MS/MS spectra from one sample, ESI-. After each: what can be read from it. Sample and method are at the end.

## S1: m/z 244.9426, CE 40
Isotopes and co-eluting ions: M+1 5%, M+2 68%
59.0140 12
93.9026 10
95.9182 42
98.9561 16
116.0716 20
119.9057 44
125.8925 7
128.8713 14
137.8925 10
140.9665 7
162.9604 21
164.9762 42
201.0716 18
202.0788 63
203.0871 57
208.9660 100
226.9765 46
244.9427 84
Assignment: Losses from the precursor: HCl to 208.9660, HPO3 to 164.9762. No confident formula. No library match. Elutes at 3.0 min.

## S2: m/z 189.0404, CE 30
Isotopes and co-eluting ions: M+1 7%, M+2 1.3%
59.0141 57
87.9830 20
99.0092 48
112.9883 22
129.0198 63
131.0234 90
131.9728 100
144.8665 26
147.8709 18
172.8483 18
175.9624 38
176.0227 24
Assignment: Tentative composition C7H9O6-. Much of the strong signal is not assigned to this ion. Elutes at 3.2 min.

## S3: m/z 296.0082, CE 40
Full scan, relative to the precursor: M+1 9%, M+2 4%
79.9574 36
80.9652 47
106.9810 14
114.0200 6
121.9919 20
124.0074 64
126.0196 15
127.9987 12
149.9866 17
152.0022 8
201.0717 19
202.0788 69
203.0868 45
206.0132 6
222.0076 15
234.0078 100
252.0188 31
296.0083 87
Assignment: Likely formula C8H11NO9S ([M-H]-, ion C8H10NO9S-). Elutes at 3.1 min.
Annotated peaks: m/z 80.9652 HO3S-; m/z 106.9810 C2H3O3S-; m/z 114.0200 C4H4NO3-; m/z 121.9919 C2H4NO3S-; m/z 124.0074 C2H6NO3S-; m/z 126.0196 C5H4NO3-; m/z 127.9987 C4H2NO4-; m/z 149.9866 C3H4NO4S-; m/z 152.0022 C3H6NO4S-; m/z 206.0132 C6H8NO5S- loss of C2H2O4; m/z 222.0076 C6H8NO6S- loss of C2H2O3; m/z 234.0078 C7H8NO6S- loss of CH2O3; m/z 252.0188 C7H10NO7S- loss of CO2; m/z 296.0083 C8H10NO9S- precursor

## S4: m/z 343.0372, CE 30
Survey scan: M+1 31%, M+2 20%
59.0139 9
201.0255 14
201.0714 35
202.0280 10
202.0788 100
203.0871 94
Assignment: Fragments with one fitting formula: 59.0139 C2H3O2-. Tentative formulas, best first: C17H12O6P-, score 0.25. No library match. Elutes at 3.1 min.

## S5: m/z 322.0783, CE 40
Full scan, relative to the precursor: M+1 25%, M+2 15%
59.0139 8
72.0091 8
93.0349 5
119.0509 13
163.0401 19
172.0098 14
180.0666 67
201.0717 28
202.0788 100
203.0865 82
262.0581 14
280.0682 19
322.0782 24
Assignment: Losses from the precursor: C2H2O to 280.0682, C2H4O2 to 262.0581. Fragments with one fitting formula: 72.0091 C2H2NO2-, 59.0139 C2H3O2-. No confident formula. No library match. Elutes at 3.3 min.

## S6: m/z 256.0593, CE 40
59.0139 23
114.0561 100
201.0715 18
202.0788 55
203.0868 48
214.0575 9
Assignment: Fragments with one fitting formula: 114.0561 C5H8NO2-, 59.0139 C2H3O2-. No confident formula. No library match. The spectrum may be mixed. Elutes at 3.2 min.

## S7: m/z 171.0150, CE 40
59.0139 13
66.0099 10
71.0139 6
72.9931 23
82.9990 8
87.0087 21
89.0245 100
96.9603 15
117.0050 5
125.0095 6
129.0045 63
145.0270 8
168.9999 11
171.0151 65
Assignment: Losses from the precursor: C2H2O to 129.0045. No confident formula. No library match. The spectrum may be mixed. Elutes at 3.0 min.

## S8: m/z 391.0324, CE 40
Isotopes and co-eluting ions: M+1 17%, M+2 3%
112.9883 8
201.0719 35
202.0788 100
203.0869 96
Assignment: Probably not a sample metabolite as such: copper adduct ion, CuC14H18NO8-. Elutes at 3.1 min.

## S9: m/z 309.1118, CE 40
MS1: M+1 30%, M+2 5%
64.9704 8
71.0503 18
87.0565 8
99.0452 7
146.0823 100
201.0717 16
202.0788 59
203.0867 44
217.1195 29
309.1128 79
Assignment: Fragments with one fitting formula: 146.0823 C6H12NO3-, 99.0452 C5H7O2-, 87.0565 C3H7N2O-, 71.0503 C4H7O-. Tentative formulas, best first: C11H21N2O6S-, score 0.26. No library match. Elutes at 2.9 min.

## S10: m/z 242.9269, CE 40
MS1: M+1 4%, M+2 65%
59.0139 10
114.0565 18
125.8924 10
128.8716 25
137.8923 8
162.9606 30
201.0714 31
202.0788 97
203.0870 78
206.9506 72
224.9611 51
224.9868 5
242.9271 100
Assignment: Losses from the precursor: HCl to 206.9506, HPO3 to 162.9606. No confident formula. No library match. Elutes at 3.2 min.

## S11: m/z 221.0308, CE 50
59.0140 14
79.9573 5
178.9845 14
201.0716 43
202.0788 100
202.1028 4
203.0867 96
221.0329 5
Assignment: Tentative composition C7H9O8-. This ion alone may not settle the call. Much of the strong signal is not assigned to this ion. The spectrum may be mixed. Elutes at 3.1 min.

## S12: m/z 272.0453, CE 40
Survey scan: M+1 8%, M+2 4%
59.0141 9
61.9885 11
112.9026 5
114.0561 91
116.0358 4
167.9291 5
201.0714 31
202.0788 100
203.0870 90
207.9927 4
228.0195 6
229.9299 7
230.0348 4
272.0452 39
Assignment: Fragments with one fitting formula: 114.0561 C5H8NO2-, 59.0141 C2H3O2-. No confident formula. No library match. Elutes at 3.2 min.

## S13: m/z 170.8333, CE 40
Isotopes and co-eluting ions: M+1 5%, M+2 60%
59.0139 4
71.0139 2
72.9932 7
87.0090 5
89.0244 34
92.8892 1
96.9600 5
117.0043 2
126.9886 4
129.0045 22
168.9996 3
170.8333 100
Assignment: No confident formula. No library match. Elutes at 2.9 min.

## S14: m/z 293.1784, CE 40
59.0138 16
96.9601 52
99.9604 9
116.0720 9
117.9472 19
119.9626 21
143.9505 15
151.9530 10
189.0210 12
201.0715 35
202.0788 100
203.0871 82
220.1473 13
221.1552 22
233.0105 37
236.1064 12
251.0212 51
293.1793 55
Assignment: Probably not a sample metabolite as such: copper adduct ion, CuC14H32NO-. The spectrum may be mixed. Elutes at 3.1 min.

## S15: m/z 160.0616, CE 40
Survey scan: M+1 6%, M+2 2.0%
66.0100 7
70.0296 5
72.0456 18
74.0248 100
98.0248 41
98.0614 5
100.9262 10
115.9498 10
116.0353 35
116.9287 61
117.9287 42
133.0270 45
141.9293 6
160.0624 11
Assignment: Tentatively N-acetyl-threonine, CC(=O)NC(C(=O)O)C(C)O or a related isomer (C6H11NO4, [M-H]-). Elutes at 3.0 min.
Annotated peaks: m/z 70.0296 C3H4NO- loss of C3H6O3; m/z 72.0456 C3H6NO- loss of C3H4O3; m/z 74.0248 C2H4NO2- loss of C4H6O2; m/z 98.0248 C4H4NO2- loss of C2H6O2; m/z 98.0614 C5H8NO- loss of CH2O3; m/z 116.0353 C4H6NO3- loss of C2H4O; m/z 160.0624 C6H10NO4- precursor
Candidates for C6H11NO4 [M-H]-, with the chance of each: N-acetyl-threonine, CC(=O)NC(C(=O)O)C(C)O: 0.43; something else: 0.57

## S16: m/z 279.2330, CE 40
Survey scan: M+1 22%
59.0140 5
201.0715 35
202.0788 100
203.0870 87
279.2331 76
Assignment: Tentative composition C18H31O2-. Much of the strong signal is not assigned to this ion. Elutes at 3.1 min.

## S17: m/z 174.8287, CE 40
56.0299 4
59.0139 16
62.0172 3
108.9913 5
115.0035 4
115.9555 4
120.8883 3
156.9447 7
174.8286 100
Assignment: No confident formula. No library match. Elutes at 2.9 min.

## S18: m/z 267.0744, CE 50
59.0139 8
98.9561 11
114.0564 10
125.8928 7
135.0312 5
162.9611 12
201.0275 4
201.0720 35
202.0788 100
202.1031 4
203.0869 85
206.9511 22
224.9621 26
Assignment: Fragments with one fitting formula: 135.0312 C5H3N4O-, 114.0564 C5H8NO2-, 59.0139 C2H3O2-. No confident formula. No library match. The spectrum may be mixed. Elutes at 3.2 min.

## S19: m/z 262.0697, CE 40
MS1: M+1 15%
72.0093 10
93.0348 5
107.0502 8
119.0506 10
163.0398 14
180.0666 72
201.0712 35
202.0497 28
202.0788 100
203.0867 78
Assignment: Losses from the precursor: C2H4O2 to 202.0497. Fragments with one fitting formula: 107.0502 C7H7O-, 93.0348 C6H5O-, 72.0093 C2H2NO2-. No confident formula. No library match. Elutes at 3.3 min.

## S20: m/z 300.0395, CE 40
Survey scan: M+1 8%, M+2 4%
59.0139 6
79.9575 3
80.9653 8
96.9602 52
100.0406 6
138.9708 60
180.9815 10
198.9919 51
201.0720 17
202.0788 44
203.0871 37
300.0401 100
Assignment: Tentatively N-Acetylglucosamine 6-sulfate, CC(=O)NC1C(O)OC(COS(=O)(=O)O)C(O)C1O (C8H15NO9S, [M-H]-). Likely class: Organooxygen compounds. Elutes at 3.1 min.
Annotated peaks: m/z 59.0139 C2H3O2-; m/z 80.9653 HO3S-; m/z 96.9602 HO4S-; m/z 100.0406 C4H6NO2-; m/z 138.9708 C2H3O5S-; m/z 180.9815 C4H5O6S-; m/z 198.9919 C4H7O7S-; m/z 300.0401 C8H14NO9S- precursor
Candidates for C8H15NO9S [M-H]-, with the chance of each: N-Acetylglucosamine 6-sulfate, CC(=O)NC1C(O)OC(COS(=O)(=O)O)C(O)C1O: 0.51; CC(=O)NC1C(O)OC(CO)C(OS(=O)(=O)O)C1O: 0.18; N-acetyl-d-galactosamine 4-sulfate, CC(=O)NC(C=O)C(O)C(OS(=O)(=O)O)C(O)CO: 0.05; N-Acetylgalactosamine 6-sulfate, CC(=O)NC(C=O)C(O)C(O)C(O)COS(=O)(=O)O: 0.04; something else: 0.22

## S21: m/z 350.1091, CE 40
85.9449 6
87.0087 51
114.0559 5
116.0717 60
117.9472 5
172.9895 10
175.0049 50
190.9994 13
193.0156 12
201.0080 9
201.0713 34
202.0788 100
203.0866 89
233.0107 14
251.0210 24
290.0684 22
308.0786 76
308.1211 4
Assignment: Fragments with one fitting formula: 116.0717 C5H10NO2-, 114.0559 C5H8NO2-, 87.0087 C3H3O3-. No confident formula. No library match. The spectrum may be mixed. Elutes at 3.1 min.

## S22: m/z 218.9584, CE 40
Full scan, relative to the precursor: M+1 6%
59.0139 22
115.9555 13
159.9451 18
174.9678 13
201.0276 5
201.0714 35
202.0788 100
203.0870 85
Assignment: Losses from the precursor: CO2 to 174.9678. No confident formula. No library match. Elutes at 3.0 min.

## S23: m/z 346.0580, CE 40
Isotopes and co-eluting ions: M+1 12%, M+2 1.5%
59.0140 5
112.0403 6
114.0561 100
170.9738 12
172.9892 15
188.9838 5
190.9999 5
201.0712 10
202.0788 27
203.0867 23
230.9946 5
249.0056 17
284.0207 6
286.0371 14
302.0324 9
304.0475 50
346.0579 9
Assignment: Losses from the precursor: C2H2O to 304.0475, C2H4O2 to 286.0371. Fragments with one fitting formula: 114.0561 C5H8NO2-, 112.0403 C5H6NO2-. Tentative formulas, best first: C17H16NO3S2-, score 0.25. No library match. Elutes at 3.2 min.

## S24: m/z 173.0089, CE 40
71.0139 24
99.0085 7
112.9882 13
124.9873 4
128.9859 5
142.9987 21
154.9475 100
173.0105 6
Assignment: Composition C6H5O6-; not identified further. The spectrum may be mixed. Elutes at 3.0 min.

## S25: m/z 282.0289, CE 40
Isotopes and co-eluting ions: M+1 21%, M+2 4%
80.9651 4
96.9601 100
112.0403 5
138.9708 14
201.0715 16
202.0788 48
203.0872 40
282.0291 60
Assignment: Probably not a sample metabolite as such: calcium adduct ion, CaC10H12NO6-. Elutes at 2.9 min.

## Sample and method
Acquired on: Thermo Orbitrap Exploris 120
This injection: run type: pooled QC; material: Colon; chromatography: HILIC; Premier ZHILIC column (2.1 × 100 mm, 1.7 μm)
Dataset: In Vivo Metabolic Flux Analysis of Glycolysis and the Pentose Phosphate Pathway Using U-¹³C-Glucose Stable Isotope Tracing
